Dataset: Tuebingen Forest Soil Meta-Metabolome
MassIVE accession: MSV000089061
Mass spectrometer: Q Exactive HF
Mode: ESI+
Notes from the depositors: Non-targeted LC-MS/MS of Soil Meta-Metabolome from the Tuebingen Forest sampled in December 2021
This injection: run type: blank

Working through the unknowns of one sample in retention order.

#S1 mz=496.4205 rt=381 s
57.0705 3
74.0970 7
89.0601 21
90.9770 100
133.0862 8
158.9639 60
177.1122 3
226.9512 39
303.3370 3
Tentative composition C26H58NO7+. Some main peaks are unassigned, so the spectrum may be mixed.

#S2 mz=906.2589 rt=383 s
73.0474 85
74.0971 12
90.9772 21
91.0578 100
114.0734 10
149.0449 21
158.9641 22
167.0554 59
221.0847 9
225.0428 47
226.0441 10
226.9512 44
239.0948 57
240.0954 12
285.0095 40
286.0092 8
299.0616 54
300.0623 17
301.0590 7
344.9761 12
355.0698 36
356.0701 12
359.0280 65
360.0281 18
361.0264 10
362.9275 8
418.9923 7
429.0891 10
Likely siloxane background ion. Confidence 0.95.

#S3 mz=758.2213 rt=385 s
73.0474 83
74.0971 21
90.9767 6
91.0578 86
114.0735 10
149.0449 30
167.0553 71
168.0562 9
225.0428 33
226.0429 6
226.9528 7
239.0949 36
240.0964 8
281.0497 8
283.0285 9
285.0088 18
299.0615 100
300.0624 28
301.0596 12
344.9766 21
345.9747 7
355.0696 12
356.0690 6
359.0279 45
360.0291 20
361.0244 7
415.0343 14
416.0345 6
Likely siloxane background ion. Confidence 0.95.

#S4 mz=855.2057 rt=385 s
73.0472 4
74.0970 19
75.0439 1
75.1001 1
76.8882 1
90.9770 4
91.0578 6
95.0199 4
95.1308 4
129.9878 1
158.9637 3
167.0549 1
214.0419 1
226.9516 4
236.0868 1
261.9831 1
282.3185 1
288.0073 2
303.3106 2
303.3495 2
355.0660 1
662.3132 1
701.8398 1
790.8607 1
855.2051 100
Small ions: 75.0439 C3H7O2+, 74.0970 C4H12N+. No formula scored well. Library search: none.

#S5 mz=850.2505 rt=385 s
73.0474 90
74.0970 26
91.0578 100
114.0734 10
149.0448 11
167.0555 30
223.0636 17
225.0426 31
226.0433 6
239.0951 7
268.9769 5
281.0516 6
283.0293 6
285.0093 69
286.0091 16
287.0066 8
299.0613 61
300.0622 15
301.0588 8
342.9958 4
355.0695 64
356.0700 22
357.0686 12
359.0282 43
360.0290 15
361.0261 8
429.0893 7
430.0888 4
Likely siloxane background ion. Confidence 0.95.

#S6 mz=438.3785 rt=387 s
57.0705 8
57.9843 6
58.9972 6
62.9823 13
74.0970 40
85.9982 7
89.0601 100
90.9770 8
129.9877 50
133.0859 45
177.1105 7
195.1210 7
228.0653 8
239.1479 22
Tentative composition C23H52NO6+. The call may need more than this one scan. Confidence 0.57.
Annotated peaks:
  57.0705 = C4H9+

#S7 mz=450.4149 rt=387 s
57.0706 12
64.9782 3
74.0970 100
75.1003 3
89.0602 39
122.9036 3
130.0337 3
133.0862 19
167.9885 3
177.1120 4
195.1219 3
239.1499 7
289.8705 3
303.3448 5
Tentative composition C25H56NO5+. Confidence 0.66.
Annotated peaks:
  57.0706 = C4H9+

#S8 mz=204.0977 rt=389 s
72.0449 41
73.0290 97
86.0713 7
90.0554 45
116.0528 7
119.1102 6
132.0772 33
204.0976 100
Tentative composition C7H14N3O4+. Confidence 0.82.
Annotated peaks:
  72.0449 = C3H6NO+
  73.0290 = C3H5O2+
  86.0713 = C3H8N3+
  90.0554 = C3H8NO2+
  132.0772 = C4H10N3O2+ loss of C3H4O2
  204.0976 = C7H14N3O4+ (precursor)

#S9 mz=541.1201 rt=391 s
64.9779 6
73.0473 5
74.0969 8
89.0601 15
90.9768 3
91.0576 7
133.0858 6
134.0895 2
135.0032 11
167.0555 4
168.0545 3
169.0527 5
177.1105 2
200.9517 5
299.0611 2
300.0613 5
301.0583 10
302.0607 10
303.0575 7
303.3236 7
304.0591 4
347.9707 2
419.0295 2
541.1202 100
Small ions: 133.0858 C6H13O3+, 89.0601 C4H9O2+, 74.0969 C4H12N+. Often a marker: 133.0858 (polyethylene glycol unit), 89.0601 (polyethylene glycol unit); isomers are possible. No formula scored well. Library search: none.

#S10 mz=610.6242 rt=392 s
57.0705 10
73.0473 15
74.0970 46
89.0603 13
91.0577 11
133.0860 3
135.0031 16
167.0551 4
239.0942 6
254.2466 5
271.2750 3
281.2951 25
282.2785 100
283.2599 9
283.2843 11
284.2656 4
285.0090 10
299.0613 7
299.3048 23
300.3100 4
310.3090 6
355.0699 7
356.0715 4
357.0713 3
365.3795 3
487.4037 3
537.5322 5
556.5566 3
Small ions: 89.0603 C4H9O2+, 74.0970 C4H12N+. No formula scored well. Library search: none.

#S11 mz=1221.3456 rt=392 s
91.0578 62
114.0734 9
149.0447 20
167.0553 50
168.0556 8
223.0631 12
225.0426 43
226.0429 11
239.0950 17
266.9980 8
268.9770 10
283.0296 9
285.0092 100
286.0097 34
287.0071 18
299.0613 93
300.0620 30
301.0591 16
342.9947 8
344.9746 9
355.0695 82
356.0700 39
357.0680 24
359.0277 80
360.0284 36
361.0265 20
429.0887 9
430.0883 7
Likely siloxane background ion. Confidence 0.95.

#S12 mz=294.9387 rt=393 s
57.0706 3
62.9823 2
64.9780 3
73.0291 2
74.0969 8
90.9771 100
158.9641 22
Likely inorganic or metal-containing ion. Confidence 0.80.

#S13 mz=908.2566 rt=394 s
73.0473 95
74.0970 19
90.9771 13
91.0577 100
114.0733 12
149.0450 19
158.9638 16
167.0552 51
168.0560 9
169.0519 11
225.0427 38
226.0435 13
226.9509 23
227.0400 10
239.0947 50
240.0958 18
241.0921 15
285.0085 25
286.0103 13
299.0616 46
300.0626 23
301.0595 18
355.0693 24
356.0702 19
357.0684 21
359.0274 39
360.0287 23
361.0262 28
Small ions: 149.0450 C5H9O5+, 74.0970 C4H12N+. No formula scored well. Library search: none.

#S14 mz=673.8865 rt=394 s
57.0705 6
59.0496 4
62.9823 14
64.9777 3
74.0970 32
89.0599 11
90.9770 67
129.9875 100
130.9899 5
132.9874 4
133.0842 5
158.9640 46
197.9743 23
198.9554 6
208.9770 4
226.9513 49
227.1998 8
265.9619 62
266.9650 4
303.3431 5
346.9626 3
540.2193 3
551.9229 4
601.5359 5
Likely inorganic or metal-containing ion. Confidence 0.80.

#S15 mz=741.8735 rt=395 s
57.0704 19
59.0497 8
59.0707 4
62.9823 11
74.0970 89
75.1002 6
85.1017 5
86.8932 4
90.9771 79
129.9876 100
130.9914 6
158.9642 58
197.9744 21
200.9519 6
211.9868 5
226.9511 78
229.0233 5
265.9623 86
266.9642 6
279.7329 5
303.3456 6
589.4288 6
Small ions: 74.0970 C4H12N+, 59.0497 C3H7O+, 57.0704 C4H9+. No formula scored well. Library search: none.

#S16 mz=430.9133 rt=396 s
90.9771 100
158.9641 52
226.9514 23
Probably not a sample metabolite as such: salt cluster ion, C6H6O12Na7+. Confidence 0.84.

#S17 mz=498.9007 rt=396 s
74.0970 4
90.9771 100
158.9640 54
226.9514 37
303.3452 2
Probably not a sample metabolite as such: salt cluster ion, C7H3O10F6Na6+. Confidence 0.96.

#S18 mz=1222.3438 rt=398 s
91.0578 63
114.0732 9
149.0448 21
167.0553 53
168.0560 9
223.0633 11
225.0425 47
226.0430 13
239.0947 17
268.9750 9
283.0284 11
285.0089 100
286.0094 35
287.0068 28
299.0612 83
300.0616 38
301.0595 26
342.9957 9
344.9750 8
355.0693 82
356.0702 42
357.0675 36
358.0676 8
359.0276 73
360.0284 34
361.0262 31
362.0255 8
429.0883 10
Likely siloxane background ion. Confidence 0.95.

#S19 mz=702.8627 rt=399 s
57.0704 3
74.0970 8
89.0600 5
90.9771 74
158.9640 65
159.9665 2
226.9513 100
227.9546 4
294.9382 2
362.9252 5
Small ions: 89.0600 C4H9O2+, 74.0970 C4H12N+. No formula scored well. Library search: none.
